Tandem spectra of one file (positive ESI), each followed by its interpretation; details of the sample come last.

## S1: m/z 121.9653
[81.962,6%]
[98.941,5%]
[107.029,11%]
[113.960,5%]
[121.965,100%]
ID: Likely inorganic or metal-containing ion. A better scan would help confirm this. It comes off at 196 s.

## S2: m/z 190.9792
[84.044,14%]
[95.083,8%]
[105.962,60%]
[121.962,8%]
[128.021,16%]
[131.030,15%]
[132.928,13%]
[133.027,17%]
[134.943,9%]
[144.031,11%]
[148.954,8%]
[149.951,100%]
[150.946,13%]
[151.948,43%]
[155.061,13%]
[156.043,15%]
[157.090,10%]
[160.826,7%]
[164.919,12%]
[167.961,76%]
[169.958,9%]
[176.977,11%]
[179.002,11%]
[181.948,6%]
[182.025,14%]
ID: Likely inorganic or metal-containing ion. It comes off at 197 s.

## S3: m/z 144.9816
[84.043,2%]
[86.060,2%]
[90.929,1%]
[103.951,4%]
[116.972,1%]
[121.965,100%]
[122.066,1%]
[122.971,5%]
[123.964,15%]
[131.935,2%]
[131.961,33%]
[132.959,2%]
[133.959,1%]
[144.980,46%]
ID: Likely inorganic or metal-containing ion. It comes off at 211 s.

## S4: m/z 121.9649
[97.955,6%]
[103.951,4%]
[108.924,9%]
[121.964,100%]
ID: Likely inorganic or metal-containing ion. A better scan would help confirm this. It comes off at 226 s.

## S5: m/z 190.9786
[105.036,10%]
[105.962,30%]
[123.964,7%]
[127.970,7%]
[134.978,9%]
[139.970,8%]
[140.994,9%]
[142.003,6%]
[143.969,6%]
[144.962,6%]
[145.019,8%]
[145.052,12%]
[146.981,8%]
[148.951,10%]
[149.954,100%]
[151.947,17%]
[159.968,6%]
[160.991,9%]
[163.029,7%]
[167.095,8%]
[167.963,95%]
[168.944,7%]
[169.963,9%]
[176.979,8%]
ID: Likely inorganic or metal-containing ion. It comes off at 230 s.

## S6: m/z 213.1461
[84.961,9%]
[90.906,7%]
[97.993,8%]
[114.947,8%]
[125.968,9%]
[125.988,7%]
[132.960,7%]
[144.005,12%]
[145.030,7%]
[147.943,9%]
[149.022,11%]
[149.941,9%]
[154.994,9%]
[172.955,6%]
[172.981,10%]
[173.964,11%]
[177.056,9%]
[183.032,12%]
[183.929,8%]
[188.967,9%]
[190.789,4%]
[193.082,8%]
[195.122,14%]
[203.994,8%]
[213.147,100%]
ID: Ion formula C10H22NaO3+; adduct and structure open. This ion alone may not settle the call. It comes off at 233 s.

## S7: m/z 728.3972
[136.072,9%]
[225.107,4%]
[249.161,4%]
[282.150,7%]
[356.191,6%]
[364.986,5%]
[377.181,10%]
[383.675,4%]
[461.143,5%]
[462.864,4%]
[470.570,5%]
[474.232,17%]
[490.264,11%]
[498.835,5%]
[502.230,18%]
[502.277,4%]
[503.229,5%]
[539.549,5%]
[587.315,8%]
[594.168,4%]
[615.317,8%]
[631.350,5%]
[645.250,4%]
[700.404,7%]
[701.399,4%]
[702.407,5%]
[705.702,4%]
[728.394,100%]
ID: Best ion formula, uncertain: C36H54N7O9+. A better scan would help confirm this. It comes off at 234 s.
Possible structures for C36H53N7O9 [M+H]+ (probability): 0.13 CC(C)CC1NC(=O)C(Cc2ccc(O)cc2)NC(=O)CNC(=O)C(CO)NC(=O)C2CCCN2C(=O)C2CCCN2C(=O)C(CC(C)C)NC1=O; 0.06 Citrusin III, CC(C)CC1NC(=O)C2CCCN2C(=O)C(CO)NC(=O)CNC(=O)C(Cc2ccc(O)cc2)NC(=O)C2CCCN2C(=O)C(CC(C)C)NC1=O; 0.81 other
Assigned peaks: 728.394 = C36H54N7O9+ precursor; 700.404 = C35H54N7O8+ (loss of CO); 502.230 = C24H32N5O7+; 461.143 = C19H21N6O8+; 225.107 = C7H17N2O6+; 136.072 = C3H10N3O3+

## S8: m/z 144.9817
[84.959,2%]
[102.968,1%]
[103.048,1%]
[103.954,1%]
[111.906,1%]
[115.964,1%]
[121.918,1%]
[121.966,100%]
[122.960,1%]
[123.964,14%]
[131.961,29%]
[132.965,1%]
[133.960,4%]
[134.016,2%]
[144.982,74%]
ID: Likely inorganic or metal-containing ion. It comes off at 238 s.

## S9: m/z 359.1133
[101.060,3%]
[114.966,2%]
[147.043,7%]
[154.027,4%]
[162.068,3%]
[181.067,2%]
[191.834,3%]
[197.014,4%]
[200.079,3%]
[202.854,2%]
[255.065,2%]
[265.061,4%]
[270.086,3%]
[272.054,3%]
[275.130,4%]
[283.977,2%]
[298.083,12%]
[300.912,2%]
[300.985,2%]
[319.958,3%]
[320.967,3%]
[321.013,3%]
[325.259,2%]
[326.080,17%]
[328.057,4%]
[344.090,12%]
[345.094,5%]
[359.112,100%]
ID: Likely formula C19H18O7 ([M+H]+, ion C19H19O7+). Class: Flavonoids. It comes off at 241 s.
Assigned peaks: 359.112 = C19H19O7+ precursor; 255.065 = C15H11O4+ (loss of C4H8O3); 147.043 = C9H7O2+; 101.060 = C5H9O2+

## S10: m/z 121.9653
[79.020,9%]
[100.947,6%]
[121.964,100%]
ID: Likely inorganic or metal-containing ion. A better scan would help confirm this. It comes off at 259 s.

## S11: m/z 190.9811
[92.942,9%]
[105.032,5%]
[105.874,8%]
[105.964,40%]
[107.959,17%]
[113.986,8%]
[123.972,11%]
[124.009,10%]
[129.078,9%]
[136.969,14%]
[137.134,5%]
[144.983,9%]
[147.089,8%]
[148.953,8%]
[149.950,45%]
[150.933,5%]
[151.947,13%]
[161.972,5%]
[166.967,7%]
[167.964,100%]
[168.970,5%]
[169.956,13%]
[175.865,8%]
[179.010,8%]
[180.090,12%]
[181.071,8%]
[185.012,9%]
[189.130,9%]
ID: Likely inorganic or metal-containing ion. A better scan would help confirm this. It comes off at 268 s.

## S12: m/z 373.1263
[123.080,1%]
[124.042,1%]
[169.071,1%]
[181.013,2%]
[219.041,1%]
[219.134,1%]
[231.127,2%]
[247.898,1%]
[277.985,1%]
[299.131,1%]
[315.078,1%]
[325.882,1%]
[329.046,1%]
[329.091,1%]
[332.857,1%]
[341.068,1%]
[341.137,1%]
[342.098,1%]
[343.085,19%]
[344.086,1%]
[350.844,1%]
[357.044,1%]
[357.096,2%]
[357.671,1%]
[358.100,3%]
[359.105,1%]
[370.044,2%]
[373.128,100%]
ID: Likely formula C20H20O7 ([M+H]+, ion C20H21O7+). It comes off at 270 s.

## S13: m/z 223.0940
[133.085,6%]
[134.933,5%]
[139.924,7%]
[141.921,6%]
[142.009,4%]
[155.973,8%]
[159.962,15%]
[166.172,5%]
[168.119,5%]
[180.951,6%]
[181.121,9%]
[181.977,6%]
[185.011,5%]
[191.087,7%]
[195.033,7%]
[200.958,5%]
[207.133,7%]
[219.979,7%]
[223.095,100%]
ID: Ion formula C10H16NaO4+; adduct and structure open. This ion alone may not settle the call. It comes off at 276 s.

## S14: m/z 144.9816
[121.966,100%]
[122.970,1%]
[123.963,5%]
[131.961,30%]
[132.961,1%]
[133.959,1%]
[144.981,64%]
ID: Likely inorganic or metal-containing ion. It comes off at 279 s.

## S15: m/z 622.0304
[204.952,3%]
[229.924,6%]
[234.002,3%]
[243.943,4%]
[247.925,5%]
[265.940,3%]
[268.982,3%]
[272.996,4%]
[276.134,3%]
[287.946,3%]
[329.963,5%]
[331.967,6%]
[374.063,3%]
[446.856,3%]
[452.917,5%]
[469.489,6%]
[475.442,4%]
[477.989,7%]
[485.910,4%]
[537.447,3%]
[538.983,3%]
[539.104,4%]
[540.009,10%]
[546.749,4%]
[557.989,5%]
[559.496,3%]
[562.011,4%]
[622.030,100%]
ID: Precursor loses C2H4O2 to 562.011. It comes off at 282 s.

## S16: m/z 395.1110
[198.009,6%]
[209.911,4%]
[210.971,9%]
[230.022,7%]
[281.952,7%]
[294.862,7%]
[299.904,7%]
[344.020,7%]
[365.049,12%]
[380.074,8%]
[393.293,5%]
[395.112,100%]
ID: Ion formula C20H20NaO7+; adduct and structure open. A better scan would help confirm this. It comes off at 292 s.

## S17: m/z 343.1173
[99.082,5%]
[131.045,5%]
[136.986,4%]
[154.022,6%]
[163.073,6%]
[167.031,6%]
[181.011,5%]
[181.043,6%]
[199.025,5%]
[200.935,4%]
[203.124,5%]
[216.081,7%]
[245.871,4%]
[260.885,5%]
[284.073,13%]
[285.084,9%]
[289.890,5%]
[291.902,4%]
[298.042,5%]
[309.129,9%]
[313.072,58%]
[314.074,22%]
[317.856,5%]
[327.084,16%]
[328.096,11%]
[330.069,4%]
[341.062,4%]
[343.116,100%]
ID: Likely formula C19H18O6 ([M+H]+, ion C19H19O6+). It comes off at 293 s.
Assigned peaks: 343.116 = C19H19O6+ precursor; 327.084 = C18H15O6+ (loss of CH4); 313.072 = C17H13O6+ (loss of C2H6); 199.025 = C8H7O6+ (loss of C11H12)

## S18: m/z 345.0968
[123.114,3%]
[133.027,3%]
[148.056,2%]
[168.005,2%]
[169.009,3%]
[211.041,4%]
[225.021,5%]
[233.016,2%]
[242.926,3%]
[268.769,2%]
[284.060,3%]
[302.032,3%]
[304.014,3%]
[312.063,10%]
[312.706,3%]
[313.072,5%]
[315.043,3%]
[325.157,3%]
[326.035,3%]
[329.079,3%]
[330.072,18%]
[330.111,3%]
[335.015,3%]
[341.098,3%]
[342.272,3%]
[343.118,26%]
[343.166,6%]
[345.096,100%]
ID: Likely formula C18H16O7 ([M+H]+, ion C18H17O7+). It comes off at 295 s.

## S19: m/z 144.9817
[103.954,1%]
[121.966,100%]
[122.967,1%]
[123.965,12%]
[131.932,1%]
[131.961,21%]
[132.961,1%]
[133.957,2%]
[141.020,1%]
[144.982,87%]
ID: Likely inorganic or metal-containing ion. It comes off at 309 s.

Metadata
Species: Citrus sinensis
Mass spectrometer: maXis 4G
Preparation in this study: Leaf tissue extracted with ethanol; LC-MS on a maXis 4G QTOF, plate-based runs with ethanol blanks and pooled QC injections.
Material: leaf
Strain: Valencia orange
Extract: ethanol
Title: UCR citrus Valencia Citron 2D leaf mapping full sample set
